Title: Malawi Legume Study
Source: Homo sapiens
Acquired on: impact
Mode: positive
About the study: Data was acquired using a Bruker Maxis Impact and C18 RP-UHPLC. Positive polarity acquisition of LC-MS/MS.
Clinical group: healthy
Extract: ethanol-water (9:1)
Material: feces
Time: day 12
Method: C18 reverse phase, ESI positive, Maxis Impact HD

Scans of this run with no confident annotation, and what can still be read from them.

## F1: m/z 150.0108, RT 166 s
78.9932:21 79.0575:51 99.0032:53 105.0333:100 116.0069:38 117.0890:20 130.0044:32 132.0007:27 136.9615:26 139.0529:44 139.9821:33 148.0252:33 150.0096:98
Precursor loses H2O to 132.0007, HF to 130.0044.

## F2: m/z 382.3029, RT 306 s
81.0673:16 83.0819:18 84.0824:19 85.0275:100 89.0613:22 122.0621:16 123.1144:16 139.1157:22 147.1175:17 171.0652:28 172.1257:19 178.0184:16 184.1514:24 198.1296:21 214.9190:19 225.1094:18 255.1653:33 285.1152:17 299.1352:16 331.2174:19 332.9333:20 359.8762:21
Fragments with one fitting formula: 147.1175 C11H15+.

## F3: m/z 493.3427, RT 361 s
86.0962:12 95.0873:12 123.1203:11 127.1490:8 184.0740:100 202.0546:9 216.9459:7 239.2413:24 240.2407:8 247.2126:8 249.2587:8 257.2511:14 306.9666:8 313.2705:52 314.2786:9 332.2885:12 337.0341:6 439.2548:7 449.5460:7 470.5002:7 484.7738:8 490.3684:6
Fragments with one fitting formula: 127.1490 C9H19+, 86.0962 C5H12N+.

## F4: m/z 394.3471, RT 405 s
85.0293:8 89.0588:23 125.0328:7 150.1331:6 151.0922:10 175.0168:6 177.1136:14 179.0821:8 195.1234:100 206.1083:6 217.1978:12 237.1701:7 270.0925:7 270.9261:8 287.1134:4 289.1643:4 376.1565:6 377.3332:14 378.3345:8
Fragments with one fitting formula: 89.0588 C4H9O2+, 85.0293 C4H5O2+. Often a marker: 89.0588 (polyethylene glycol unit); isomers are possible.

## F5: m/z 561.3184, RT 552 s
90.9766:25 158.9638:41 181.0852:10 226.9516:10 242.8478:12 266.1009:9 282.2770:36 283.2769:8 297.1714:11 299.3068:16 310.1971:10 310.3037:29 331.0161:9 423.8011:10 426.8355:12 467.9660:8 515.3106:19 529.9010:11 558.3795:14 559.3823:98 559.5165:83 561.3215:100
Precursor loses CH2O2 to 515.3106.
